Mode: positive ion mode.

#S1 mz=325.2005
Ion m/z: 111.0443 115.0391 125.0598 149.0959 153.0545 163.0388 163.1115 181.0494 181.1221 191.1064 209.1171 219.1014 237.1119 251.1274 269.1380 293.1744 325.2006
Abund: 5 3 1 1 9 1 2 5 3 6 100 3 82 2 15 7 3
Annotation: Ion C18H29O5+, likely [M+H]+ of C18H28O5; structure open. Confidence 0.84. Observed at 10.1 min.
Peak formulas, by exact mass: 111.0443 = C6H7O2+; 153.0545 = C8H9O3+ (loss of C10H20O2); 181.0494 = C9H9O4+ (loss of C9H20O); 191.1064 = C12H15O2+ (loss of C6H14O3); 209.1171 = C12H17O3+ (loss of C6H12O2); 237.1119 = C13H17O4+ (loss of C5H12O); 325.2006 = C18H29O5+ precursor

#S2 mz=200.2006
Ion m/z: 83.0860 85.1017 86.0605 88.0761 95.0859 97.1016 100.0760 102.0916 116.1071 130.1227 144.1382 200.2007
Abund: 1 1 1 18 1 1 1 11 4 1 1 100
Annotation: Likely Dodecanamide, CCCCCCCCCCCC(N)=O or a close isomer (C12H25NO, [M+H]+). Class: Fatty Acyls. Confidence 0.82. Observed at 10.1 min.
Peak formulas, by exact mass: 83.0860 = C6H11+ (loss of C6H15NO); 88.0761 = C4H10NO+ (loss of C8H16); 100.0760 = C5H10NO+ (loss of C7H16); 102.0916 = C5H12NO+ (loss of C7H14); 116.1071 = C6H14NO+ (loss of C6H12); 130.1227 = C7H16NO+ (loss of C5H10); 200.2007 = C12H26NO+ precursor
Structure candidates for C12H25NO [M+H]+, most likely first: Dodecanamide, CCCCCCCCCCCC(N)=O, p=0.82; not listed, p=0.18

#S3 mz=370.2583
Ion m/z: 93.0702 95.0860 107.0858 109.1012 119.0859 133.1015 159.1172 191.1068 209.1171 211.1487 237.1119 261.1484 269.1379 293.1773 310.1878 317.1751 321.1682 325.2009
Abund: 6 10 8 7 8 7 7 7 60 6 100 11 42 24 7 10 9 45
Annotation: Tentative composition C20H36NO5+. Observed at 10.1 min.

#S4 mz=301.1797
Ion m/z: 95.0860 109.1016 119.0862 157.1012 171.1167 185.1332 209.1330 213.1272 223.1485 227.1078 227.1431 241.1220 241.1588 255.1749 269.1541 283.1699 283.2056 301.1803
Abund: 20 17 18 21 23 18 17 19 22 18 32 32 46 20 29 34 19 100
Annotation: The ion is C19H25O3+. A better scan would help confirm this. Confidence 0.97. Observed at 10.1 min.
Peak formulas, by exact mass: 95.0860 = C7H11+; 109.1016 = C8H13+ (loss of C11H12O3); 119.0862 = C9H11+ (loss of C10H14O3); 157.1012 = C12H13+ (loss of C7H12O3); 171.1167 = C13H15+ (loss of C6H10O3); 185.1332 = C14H17+ (loss of C5H8O3); 209.1330 = C16H17+ (loss of C3H8O3); 213.1272 = C15H17O+ (loss of C4H8O2); 223.1485 = C17H19+ (loss of C2H6O3); 227.1078 = C15H15O2+ (loss of C4H10O); 227.1431 = C16H19O+ (loss of C3H6O2); 241.1220 = C16H17O2+ (loss of C3H8O); 241.1588 = C17H21O+ (loss of C2H4O2); 255.1749 = C18H23O+ (loss of CH2O2); 269.1541 = C18H21O2+ (loss of CH4O); 283.1699 = C19H23O2+ (loss of H2O); 301.1803 = C19H25O3+ precursor

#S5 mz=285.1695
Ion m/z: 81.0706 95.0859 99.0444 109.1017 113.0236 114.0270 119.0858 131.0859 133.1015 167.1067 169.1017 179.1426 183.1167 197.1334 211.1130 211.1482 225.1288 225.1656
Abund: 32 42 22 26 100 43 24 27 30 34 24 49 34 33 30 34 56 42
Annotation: Tentative composition C15H25O5+. Confidence 0.88. Observed at 10.1 min.
Peak formulas, by exact mass: 81.0706 = C6H9+; 95.0859 = C7H11+ (loss of C8H14O5); 99.0444 = C5H7O2+ (loss of C10H18O3); 109.1017 = C8H13+ (loss of C7H12O5); 113.0236 = C5H5O3+ (loss of C10H20O2); 119.0858 = C9H11+ (loss of C6H14O5); 131.0859 = C10H11+ (loss of C5H14O5); 133.1015 = C10H13+ (loss of C5H12O5); 167.1067 = C10H15O2+ (loss of C5H10O3); 169.1017 = C13H13+ (loss of C2H12O5); 179.1426 = C12H19O+ (loss of C3H6O4); 183.1167 = C14H15+ (loss of CH10O5)

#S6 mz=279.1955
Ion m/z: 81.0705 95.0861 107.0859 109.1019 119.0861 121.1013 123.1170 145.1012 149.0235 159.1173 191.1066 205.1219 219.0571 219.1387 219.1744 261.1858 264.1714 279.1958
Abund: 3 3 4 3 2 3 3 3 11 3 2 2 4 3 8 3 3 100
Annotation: The ion is C17H27O3+. Confidence 1.00. Observed at 10.2 min.
Peak formulas, by exact mass: 81.0705 = C6H9+ (loss of C11H18O3); 95.0861 = C7H11+ (loss of C10H16O3); 107.0859 = C8H11+ (loss of C9H16O3); 109.1019 = C8H13+ (loss of C9H14O3); 119.0861 = C9H11+ (loss of C8H16O3); 121.1013 = C9H13+ (loss of C8H14O3); 123.1170 = C9H15+ (loss of C8H12O3); 145.1012 = C11H13+ (loss of C6H14O3); 159.1173 = C12H15+ (loss of C5H12O3); 191.1066 = C12H15O2+ (loss of C5H12O); 219.1387 = C14H19O2+ (loss of C3H8O); 219.1744 = C15H23O+ (loss of C2H4O2); 261.1858 = C17H25O2+ (loss of H2O); 279.1958 = C17H27O3+ precursor

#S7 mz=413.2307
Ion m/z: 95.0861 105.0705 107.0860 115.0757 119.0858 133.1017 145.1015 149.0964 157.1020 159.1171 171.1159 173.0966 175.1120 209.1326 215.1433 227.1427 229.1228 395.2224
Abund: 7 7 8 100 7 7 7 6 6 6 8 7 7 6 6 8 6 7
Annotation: Tentative composition C25H33O5+. This ion alone may not settle the call. Confidence 0.73. Observed at 10.2 min.
Peak formulas, by exact mass: 95.0861 = C7H11+; 105.0705 = C8H9+; 107.0860 = C8H11+; 115.0757 = C6H11O2+; 119.0858 = C9H11+; 133.1017 = C10H13+; 145.1015 = C11H13+; 149.0964 = C10H13O+; 157.1020 = C12H13+; 159.1171 = C12H15+; 173.0966 = C12H13O+; 175.1120 = C12H15O+; 209.1326 = C16H17+; 215.1433 = C15H19O+ (loss of C10H14O4); 227.1427 = C16H19O+ (loss of C9H14O4); 229.1228 = C15H17O2+ (loss of C10H16O3); 395.2224 = C25H31O4+ (loss of H2O)

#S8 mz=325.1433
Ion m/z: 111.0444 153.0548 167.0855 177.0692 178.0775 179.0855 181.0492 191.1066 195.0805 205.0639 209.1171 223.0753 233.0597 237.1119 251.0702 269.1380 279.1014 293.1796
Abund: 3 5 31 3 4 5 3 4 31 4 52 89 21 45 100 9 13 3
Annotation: Ion C20H21O4+, likely [M+H]+ of C20H20O4; structure open. Confidence 0.80. Observed at 10.2 min.
Peak formulas, by exact mass: 153.0548 = C8H9O3+ (loss of C12H12O); 167.0855 = C13H11+ (loss of C7H10O4); 179.0855 = C14H11+ (loss of C6H10O4); 191.1066 = C12H15O2+ (loss of C8H6O2); 195.0805 = C14H11O+ (loss of C6H10O3); 209.1171 = C12H17O3+ (loss of C8H4O); 223.0753 = C15H11O2+ (loss of C5H10O2); 237.1119 = C13H17O4+ (loss of C7H4); 251.0702 = C16H11O3+ (loss of C4H10O); 279.1014 = C18H15O3+ (loss of C2H6O)

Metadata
Source given for the study: environmental samples
MS platform: Q Exactive
Preparation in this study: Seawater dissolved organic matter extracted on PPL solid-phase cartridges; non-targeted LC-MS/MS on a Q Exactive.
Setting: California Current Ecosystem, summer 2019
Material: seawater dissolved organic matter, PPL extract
Extract: PPL solid-phase extraction
Title: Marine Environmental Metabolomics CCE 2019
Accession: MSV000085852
